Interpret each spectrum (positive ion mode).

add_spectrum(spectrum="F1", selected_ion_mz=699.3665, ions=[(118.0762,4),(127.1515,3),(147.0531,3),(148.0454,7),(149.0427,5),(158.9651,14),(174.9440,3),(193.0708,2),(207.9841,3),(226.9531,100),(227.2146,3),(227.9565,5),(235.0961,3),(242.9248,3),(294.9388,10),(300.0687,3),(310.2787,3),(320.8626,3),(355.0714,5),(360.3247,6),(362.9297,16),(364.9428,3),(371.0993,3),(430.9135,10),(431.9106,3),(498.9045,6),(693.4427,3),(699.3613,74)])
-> Reads as siloxane background ion. A better scan would help confirm this. Confidence 0.93. tR 38.6 min.

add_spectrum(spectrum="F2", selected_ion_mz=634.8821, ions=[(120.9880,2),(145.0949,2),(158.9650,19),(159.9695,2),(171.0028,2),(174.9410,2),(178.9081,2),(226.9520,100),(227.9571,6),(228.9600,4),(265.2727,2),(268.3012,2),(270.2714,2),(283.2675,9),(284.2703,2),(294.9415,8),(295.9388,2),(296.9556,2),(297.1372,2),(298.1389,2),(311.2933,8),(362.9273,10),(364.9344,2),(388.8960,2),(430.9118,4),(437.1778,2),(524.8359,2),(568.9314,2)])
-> Reads as inorganic or metal-containing ion. A better scan would help confirm this. Confidence 0.78. tR 38.6 min.

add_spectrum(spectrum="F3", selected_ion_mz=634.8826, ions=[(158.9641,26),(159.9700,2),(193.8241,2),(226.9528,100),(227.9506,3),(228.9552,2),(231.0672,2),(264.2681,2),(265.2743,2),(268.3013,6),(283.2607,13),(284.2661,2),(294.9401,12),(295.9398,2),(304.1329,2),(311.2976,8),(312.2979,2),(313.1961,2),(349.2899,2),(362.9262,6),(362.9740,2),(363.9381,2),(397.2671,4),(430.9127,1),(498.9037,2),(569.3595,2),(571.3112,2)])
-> Reads as inorganic or metal-containing ion. Confidence 0.80. tR 38.6 min.

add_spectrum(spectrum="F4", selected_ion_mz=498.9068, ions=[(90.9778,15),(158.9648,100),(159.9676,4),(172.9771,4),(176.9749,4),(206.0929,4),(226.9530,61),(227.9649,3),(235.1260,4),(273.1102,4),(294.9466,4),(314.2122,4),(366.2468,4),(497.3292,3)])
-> Probably not a sample metabolite as such: salt cluster ion, C7H3O10F6Na6+. Confidence 0.96. tR 38.6 min.

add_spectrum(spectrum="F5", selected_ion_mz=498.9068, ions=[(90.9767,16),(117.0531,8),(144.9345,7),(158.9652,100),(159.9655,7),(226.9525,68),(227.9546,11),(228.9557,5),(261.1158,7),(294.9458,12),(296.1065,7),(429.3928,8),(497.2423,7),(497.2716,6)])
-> Reads as inorganic or metal-containing ion. Confidence 0.80. tR 38.7 min.

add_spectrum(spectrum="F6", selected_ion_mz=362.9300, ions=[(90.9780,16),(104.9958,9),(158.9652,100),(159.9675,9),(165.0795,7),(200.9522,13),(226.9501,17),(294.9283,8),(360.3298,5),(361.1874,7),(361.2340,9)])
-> Reads as inorganic or metal-containing ion. Confidence 0.80. tR 38.6 min.

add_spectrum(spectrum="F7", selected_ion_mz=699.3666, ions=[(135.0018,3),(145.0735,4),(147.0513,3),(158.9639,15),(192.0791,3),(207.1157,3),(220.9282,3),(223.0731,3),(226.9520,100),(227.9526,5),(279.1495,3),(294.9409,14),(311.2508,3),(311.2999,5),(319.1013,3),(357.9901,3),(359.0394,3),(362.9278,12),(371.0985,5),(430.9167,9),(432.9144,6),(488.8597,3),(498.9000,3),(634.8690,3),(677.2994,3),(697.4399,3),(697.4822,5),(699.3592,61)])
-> Reads as siloxane background ion. A better scan would help confirm this. Confidence 0.93. tR 38.6 min.

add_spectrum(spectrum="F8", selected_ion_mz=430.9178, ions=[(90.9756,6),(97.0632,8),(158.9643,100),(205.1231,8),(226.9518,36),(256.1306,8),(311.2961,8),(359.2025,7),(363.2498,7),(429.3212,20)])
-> Reads as inorganic or metal-containing ion. Confidence 0.80. tR 38.6 min.

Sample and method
Source: Pseudomonas aeruginosa
MS platform: maXis
Preparation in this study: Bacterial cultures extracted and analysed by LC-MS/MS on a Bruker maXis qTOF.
Genotype: phzF2 transposon insertion mutant
Strain: PAO1 phzF2 transposon mutant
Treatment: Pseudomonas quinolone signal
Title: Paeruginosa PAO1 - PhzF2 metabolomics
